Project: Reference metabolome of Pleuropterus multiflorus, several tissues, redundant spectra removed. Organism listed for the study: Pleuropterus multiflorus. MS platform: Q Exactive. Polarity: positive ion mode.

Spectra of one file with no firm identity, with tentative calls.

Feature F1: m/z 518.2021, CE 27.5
++++ [over 60%]: 151.0391 [C8H7O3+],219.1017 [C13H15O3+]. ++ [5 to 25%]: 81.0706 [C6H9+],123.0443 [C7H7O2+],147.0442 [C9H7O2+],165.0548 [C9H9O3+],220.1050,303.0870 [C16H15O6+],371.1492 [C21H23O6+]. + [up to 5%]: 177.0548 [C10H9O3+].
Assignment: Tentative composition C26H32NO10+.

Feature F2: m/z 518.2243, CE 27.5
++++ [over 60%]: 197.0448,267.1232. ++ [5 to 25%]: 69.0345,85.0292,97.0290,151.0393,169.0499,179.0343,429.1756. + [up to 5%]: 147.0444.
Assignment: Ranked ion formulas (unconfirmed): C23H36NO12+ (89% of fragment height); C24H40NO7S2+ (89% of fragment height). Top candidate: [M+NH4]+ of C23H32O12. Assuming C23H36NO12+: fragment formulas: 429.1756 C20H29O10+, 267.1232 C14H19O5+, 197.0448 C9H9O5+, 179.0343 C9H7O4+, 169.0499 C8H9O4+, 151.0393 C8H7O3+, 147.0444 C9H7O2+, 97.0290 C5H5O2+, 85.0292 C4H5O2+, 69.0345 C4H5O+.

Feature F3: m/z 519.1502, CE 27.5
++++ [over 60%]: 271.0966 [C16H15O4+]. ++ [5 to 25%]: 85.0291 [C4H5O2+],127.0393 [C6H7O3+],225.0911 [C15H13O2+],253.0862 [C16H13O3+],256.0732. + [up to 5%]: 81.0342 [C5H5O+],87.0083 [C3H3O3+],97.0291 [C5H5O2+],240.0779.
Assignment: [M+H]+ of C25H26O12; a weak lead is 6'-Malonyl-3-Glu Medicarpin (NMR), COc1ccc2c(c1)OC1c3ccc(OC4OC(COC(=O)CC(=O)O)C(O)C(O)C4O)cc3OCC21 or something close to it.
Candidates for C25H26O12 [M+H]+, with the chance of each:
  6'-Malonyl-3-Glu Medicarpin (NMR), COc1ccc2c(c1)OC1c3ccc(OC4OC(COC(=O)CC(=O)O)C(O)C(O)C4O)cc3OCC21: 0.52
  not listed: 0.48

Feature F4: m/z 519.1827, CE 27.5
++++ [over 60%]: 211.0604 [C10H11O5+]. ++ [5 to 25%]: 84.0451 [C4H6NO+],85.0292 [C4H5O2+],86.0971 [C5H12N+],97.0290 [C5H5O2+],130.0502 [C5H8NO3+],147.0444 [C9H7O2+],147.0766 [C5H11N2O3+],193.0497 [C10H9O4+],373.1133 [C16H21O10+].
Assignment: Ion C21H31N2O13+, likely [M+H]+ of C21H30N2O13; structure open.

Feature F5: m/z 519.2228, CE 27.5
++++ [over 60%]: 211.0602 [C10H11O5+],357.1697 [C21H25O5+]. +++ [25 to 60%]: 147.1170 [C11H15+]. ++ [5 to 25%]: 69.0343 [C4H5O+],85.0291 [C4H5O2+],133.1015 [C10H13+],173.1326 [C13H17+],193.0497 [C10H9O4+],197.0446 [C9H9O5+],301.1075 [C17H17O5+].
Assignment: Ion C27H35O10+, likely [M+H]+ of C27H34O10; structure open.

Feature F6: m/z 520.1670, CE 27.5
++++ [over 60%]: 211.0602 [C10H11O5+]. ++ [5 to 25%]: 69.0343 [C4H5O+],85.0291 [C4H5O2+],97.0290 [C5H5O2+],147.0442 [C9H7O2+],193.0497 [C10H9O4+],212.0636,373.1130 [C16H21O10+],374.1170. + [up to 5%]: 145.0497 [C6H9O4+].
Assignment: Tentative composition C21H30NO14+.

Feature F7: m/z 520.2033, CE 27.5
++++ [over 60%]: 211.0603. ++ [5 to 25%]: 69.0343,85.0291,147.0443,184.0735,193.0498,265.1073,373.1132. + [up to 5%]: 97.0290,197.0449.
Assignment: Ranked ion formulas (unconfirmed): C22H34NO13+ (93% of fragment height). Top candidate: [M+NH4]+ of C22H30O13. Assuming C22H34NO13+: assigned ions: 373.1132 C16H21O10+, 265.1073 C14H17O5+, 211.0603 C10H11O5+, 193.0498 C10H9O4+, 147.0443 C9H7O2+, 97.0290 C5H5O2+, 85.0291 C4H5O2+, 69.0343 C4H5O+.

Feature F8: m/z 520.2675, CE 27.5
++++ [over 60%]: 335.2582 [C21H35O3+]. +++ [25 to 60%]: 67.0551 [C5H7+]. ++ [5 to 25%]: 55.0552 [C4H7+],79.0550 [C6H7+],81.0706 [C6H9+],91.0548 [C7H7+],93.0705 [C7H9+],95.0861 [C7H11+],109.1016 [C8H13+],184.0736 [C5H15NO4P+].
Assignment: Tentative composition C24H43NO9P+. Class: Glycerophospholipids.
